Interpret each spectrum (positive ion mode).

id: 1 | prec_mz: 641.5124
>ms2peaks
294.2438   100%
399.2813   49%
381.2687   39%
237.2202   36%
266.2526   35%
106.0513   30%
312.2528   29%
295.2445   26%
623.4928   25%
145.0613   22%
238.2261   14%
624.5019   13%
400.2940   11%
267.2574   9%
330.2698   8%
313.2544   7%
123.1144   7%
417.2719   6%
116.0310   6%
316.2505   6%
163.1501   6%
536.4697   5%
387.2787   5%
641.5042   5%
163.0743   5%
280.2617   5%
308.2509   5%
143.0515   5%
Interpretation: Tentative composition C36H69N2O7+. A better scan would help confirm this. Observed at 8.8 min.

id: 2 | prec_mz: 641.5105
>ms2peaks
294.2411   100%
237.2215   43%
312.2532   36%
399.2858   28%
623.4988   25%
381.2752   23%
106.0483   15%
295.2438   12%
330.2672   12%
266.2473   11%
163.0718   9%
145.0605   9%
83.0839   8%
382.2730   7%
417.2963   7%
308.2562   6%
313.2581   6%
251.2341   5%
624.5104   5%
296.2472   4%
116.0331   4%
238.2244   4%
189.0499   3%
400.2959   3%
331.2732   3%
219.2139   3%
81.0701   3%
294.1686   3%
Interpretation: C36H69N2O7+; most likely C36H68N2O7 as [M+H]+. No structure assigned. Class: Carboxylic acids and derivatives. Observed at 8.8 min.
Peaks: 116.0331 C4H6NO3+; 145.0605 C5H9N2O3+; 163.0718 C5H11N2O4+; 237.2215 C16H29O+; 266.2473 C17H32NO+; 294.2411 C18H32NO2+; 308.2562 C19H34NO2+; 312.2532 C18H34NO3+; 330.2672 C21H34N2O+•; 381.2752 C21H37N2O4+; 399.2858 C21H39N2O5+; 417.2963 C21H41N2O6+; 623.4988 C36H67N2O6+
Chance of each structure for C36H68N2O7 [M+H]+: Topostin D (D640), CCCCCCCCCCCCCC(CC(=O)NCC(=O)NC(CO)C(=O)O)OC(=O)CCCCCCCCCCCC(C)C (14%); CC(C)CCCCCCCCCCCC(=O)OC(CCCCCCCCCCC(C)C)CC(=O)NCC(=O)NC(CO)C(=O)O (14%); NAGlySer 15:0/16:0, CCCCCCCCCCCCCCC(=O)OC(CCCCCCCC)CCCCCCC(=O)NCC(=O)NC(CO)C(=O)O (4%); none of these (68%)

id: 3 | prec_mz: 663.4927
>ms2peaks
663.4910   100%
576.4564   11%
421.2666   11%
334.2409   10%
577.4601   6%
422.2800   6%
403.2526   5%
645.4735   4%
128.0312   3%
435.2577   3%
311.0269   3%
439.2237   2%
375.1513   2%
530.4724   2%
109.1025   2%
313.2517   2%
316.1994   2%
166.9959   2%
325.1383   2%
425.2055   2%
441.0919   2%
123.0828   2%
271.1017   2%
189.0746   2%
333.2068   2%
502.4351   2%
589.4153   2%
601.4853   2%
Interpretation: Tentative composition C36H68N2NaO7+. Observed at 8.8 min.
Peaks: 128.0312 C3H7NNaO3+; 166.9959 C5H4NaO5+; 189.0746 C8H13O5+; 333.2068 C20H29O4+; 334.2409 C23H30N2+•; 421.2666 C21H38N2NaO5+; 435.2577 C22H38NNaO6+•; 530.4724 C35H62O3+•; 576.4564 C33H63NNaO5+; 577.4601 C34H61N2O5+; 589.4153 C32H58N2NaO6+; 663.4910 precursor
Chance of each structure for C36H68N2O7 [M+Na]+: CC(C)CCCCCCCCCCCC(=O)OC(CCCCCCCCCCC(C)C)CC(=O)NCC(=O)NC(CO)C(=O)O (39%); none of these (61%)

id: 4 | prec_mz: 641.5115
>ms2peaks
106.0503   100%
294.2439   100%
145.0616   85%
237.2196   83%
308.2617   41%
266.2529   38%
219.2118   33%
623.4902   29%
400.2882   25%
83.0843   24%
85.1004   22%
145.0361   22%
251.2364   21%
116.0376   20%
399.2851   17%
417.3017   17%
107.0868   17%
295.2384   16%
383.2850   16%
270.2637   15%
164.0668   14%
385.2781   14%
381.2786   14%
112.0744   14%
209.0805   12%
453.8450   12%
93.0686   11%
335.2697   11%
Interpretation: C36H69N2O7+; most likely C36H68N2O7 as [M+H]+. No structure assigned. Class: Carboxylic acids and derivatives. Observed at 8.8 min.
Peaks: 83.0843 C6H11+; 85.1004 C6H13+; 106.0503 C3H8NO3+; 116.0376 C7H4N2+•; 145.0616 C5H9N2O3+; 209.0805 C11H13O4+; 219.2118 C16H27+; 237.2196 C16H29O+; 251.2364 C17H31O+; 294.2439 C18H32NO2+; 295.2384 C17H31N2O2+; 335.2697 C20H35N2O2+; 399.2851 C21H39N2O5+
Chance of each structure for C36H68N2O7 [M+H]+: NAGlySer 15:0/16:0, CCCCCCCCCCCCCCC(=O)OC(CCCCCCCC)CCCCCCC(=O)NCC(=O)NC(CO)C(=O)O (25%); CC(C)CCCCCCCCCCCC(=O)OC(CCCCCCCCCCC(C)C)CC(=O)NCC(=O)NC(CO)C(=O)O (13%); Topostin D (D640), CCCCCCCCCCCCCC(CC(=O)NCC(=O)NC(CO)C(=O)O)OC(=O)CCCCCCCCCCCC(C)C (10%); none of these (52%)

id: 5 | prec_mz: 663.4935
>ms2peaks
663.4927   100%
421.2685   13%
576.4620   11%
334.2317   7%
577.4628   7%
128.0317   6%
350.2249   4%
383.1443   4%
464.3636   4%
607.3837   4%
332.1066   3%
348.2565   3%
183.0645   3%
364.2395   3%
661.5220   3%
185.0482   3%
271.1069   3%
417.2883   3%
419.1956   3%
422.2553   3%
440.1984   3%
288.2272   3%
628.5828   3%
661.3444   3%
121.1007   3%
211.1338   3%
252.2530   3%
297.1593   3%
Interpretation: Tentatively CCCCCCCCCCCCCCCCCC(=O)OC(CCCCCC)CCCCCC(=O)NCC(=O)NC(CO)C(=O)O or a related isomer (C36H68N2O7, [M+Na]+). Class: Carboxylic acids and derivatives. This ion alone may not settle the call. Observed at 8.8 min.
Peaks: 121.1007 C9H13+; 128.0317 C3H7NNaO3+; 183.0645 C9H11O4+; 185.0482 C11H7NO2+•; 211.1338 C12H19O3+; 348.2565 C24H32N2+•; 350.2249 C24H30O2+•; 364.2395 C25H32O2+•; 421.2685 C21H38N2NaO5+; 464.3636 C27H48N2O4+•; 663.4927 precursor

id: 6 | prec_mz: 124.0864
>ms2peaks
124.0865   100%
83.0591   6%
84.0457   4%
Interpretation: The ion is C6H10N3+. A better scan would help confirm this. Observed at 8.8 min.

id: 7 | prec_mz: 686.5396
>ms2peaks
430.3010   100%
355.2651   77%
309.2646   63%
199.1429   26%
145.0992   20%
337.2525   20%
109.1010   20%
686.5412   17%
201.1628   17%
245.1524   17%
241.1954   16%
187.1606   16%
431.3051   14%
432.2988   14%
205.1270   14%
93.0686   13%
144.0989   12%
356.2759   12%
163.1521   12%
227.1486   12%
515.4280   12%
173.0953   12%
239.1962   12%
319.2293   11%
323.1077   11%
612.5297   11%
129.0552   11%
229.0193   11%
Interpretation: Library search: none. No formula scored well. Small ions: 129.0552 C6H9O3+, 109.1010 C8H13+. Observed at 8.9 min.

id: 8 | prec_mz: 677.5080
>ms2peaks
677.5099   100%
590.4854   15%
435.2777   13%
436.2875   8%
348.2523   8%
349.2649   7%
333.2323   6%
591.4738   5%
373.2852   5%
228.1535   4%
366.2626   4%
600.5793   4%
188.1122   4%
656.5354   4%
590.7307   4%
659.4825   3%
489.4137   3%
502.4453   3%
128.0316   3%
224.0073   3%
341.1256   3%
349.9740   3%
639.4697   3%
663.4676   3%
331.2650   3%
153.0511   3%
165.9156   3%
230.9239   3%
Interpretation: Tentative composition C37H70N2NaO7+. Observed at 9.0 min.
Peaks: 128.0316 C3H7NNaO3+; 331.2650 C22H35O2+; 333.2323 C23H29N2+; 349.2649 C24H33N2+; 489.4137 C28H57O6+; 502.4453 C29H60NO5+; 677.5099 precursor
Chance of each structure for C37H70N2O7 [M+Na]+: CC(C)CCCCCCCCCCCC(=O)OC(CCCCCCCCCCCC(C)C)CC(=O)NCC(=O)NC(CO)C(=O)O (39%); none of these (61%)

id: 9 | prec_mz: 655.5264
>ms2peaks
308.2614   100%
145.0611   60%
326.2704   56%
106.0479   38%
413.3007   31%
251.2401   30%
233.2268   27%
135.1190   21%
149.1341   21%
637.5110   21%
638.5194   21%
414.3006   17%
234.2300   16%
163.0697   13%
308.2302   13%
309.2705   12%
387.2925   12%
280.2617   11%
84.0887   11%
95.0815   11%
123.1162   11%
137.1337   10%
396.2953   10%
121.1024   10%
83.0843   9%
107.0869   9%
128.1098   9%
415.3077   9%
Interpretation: The ion is C37H71N2O7+. Observed at 9.0 min.

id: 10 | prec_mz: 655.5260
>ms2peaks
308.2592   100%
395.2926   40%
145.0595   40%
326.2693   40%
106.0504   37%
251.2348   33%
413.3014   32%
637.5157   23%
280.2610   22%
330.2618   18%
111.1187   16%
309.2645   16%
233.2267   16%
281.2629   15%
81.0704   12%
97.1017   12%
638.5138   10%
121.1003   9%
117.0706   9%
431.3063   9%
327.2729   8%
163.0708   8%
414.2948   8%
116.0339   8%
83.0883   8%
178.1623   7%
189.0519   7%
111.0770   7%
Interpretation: C37H71N2O7+; most likely C37H70N2O7 as [M+H]+. No structure assigned. Class: Carboxylic acids and derivatives. Observed at 9.0 min.
Peaks: 81.0704 C6H9+; 97.1017 C7H13+; 106.0504 C3H8NO3+; 116.0339 C4H6NO3+; 117.0706 C9H9+; 121.1003 C9H13+; 145.0595 C5H9N2O3+; 163.0708 C5H11N2O4+; 233.2267 C17H29+; 308.2592 C19H34NO2+; 326.2693 C19H36NO3+; 330.2618 C18H36NO4+; 395.2926 C22H39N2O4+; 413.3014 C22H41N2O5+; 637.5157 C37H69N2O6+
Chance of each structure for C37H70N2O7 [M+H]+: CC(C)CCCCCCCCCCCC(=O)OC(CCCCCCCCCCCC(C)C)CC(=O)NCC(=O)NC(CO)C(=O)O (30%); NAGlySer 15:0/17:0, CCCCCCCCCCCCCCC(=O)OC(CCCCCCCC)CCCCCCCC(=O)NCC(=O)NC(CO)C(=O)O (13%); none of these (57%)

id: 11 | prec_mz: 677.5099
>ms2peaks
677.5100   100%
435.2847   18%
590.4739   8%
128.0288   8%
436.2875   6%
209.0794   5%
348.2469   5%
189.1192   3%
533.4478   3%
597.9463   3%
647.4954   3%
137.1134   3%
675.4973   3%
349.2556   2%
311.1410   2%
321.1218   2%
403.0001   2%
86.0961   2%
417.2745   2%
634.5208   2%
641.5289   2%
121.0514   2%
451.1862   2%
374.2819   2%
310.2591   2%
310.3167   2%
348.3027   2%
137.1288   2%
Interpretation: Tentatively NAGlySer 15:0/17:0, CCCCCCCCCCCCCCC(=O)OC(CCCCCCCC)CCCCCCCC(=O)NCC(=O)NC(CO)C(=O)O or a related isomer (C37H70N2O7, [M+Na]+). This ion alone may not settle the call. Observed at 9.0 min.
Peaks: 86.0961 C5H12N+; 121.0514 C7H7NO+•; 348.3027 C23H40O2+•; 349.2556 C18H37O6+; 417.2745 C22H38N2NaO4+; 435.2847 C22H40N2NaO5+; 533.4478 C36H57N2O+; 647.4954 C36H68N2NaO6+; 677.5100 precursor

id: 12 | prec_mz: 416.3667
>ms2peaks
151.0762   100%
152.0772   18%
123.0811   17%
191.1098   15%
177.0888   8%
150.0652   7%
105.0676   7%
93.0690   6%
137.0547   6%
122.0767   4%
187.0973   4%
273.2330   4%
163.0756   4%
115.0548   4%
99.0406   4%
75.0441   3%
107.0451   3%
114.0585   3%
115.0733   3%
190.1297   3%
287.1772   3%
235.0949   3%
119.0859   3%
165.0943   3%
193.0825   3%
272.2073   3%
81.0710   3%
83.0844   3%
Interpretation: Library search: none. No formula scored well. Small ions: 151.0762 C9H11O2+, 123.0811 C8H11O+. Observed at 9.0 min.

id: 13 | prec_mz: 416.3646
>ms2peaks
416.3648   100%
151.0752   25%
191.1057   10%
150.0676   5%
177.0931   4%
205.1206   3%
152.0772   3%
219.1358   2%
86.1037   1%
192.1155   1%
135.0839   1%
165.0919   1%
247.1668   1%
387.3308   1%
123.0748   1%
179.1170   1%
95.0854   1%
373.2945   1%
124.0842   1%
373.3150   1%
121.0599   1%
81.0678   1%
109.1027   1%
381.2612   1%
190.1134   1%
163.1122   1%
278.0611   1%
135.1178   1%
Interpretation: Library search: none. Candidate ion formulas, none certain: C24H51NO2P+, score 0.10. Observed at 9.0 min.

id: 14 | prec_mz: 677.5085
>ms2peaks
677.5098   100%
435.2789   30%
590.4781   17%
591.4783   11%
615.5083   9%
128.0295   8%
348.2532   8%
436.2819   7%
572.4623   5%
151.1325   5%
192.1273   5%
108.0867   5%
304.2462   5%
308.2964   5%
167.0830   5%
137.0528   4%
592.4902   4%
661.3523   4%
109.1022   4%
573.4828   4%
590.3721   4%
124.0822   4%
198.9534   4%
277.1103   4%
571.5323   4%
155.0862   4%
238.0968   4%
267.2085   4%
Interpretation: The ion is C37H70N2NaO7+. This ion alone may not settle the call. Observed at 9.0 min.

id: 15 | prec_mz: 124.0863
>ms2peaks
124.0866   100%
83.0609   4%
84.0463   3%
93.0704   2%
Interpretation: The ion is C6H10N3+. A better scan would help confirm this. Observed at 9.1 min.

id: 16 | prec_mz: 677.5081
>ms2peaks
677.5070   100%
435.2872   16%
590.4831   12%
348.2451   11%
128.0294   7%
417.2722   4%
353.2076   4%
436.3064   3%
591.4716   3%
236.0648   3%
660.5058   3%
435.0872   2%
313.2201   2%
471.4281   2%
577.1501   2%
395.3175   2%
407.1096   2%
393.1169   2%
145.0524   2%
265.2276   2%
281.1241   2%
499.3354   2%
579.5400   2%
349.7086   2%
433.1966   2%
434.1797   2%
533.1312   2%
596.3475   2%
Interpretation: Tentative composition C37H70N2NaO7+. Observed at 9.1 min.
Peaks: 145.0524 C9H7NO+•; 265.2276 C16H29N2O+; 348.2451 C25H32O+•; 395.3175 C24H43O4+; 417.2722 C22H38N2NaO4+; 436.3064 C25H42NO5+; 660.5058 C37H69N2NaO6+•; 677.5070 precursor
Chance of each structure for C37H70N2O7 [M+Na]+: CC(C)CCCCCCCCCCCC(=O)OC(CCCCCCCCCCCC(C)C)CC(=O)NCC(=O)NC(CO)C(=O)O (39%); none of these (61%)

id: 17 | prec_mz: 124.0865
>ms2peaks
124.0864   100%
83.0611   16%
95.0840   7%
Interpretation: Tentative composition C6H10N3+. A better scan would help confirm this. Observed at 9.1 min.
Peaks: 83.0611 C4H7N2+; 124.0864 precursor

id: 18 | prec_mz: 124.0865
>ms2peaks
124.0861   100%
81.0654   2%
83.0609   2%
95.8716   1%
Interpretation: Tentative composition C6H10N3+. Observed at 9.2 min.

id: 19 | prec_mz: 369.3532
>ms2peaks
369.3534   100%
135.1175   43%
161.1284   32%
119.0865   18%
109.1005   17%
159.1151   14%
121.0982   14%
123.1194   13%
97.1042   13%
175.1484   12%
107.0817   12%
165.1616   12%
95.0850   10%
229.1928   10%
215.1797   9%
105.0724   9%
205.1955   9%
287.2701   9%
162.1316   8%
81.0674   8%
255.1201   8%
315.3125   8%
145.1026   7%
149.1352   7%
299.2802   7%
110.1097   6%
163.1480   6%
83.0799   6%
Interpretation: Tentative composition C27H45+. Observed at 9.2 min.
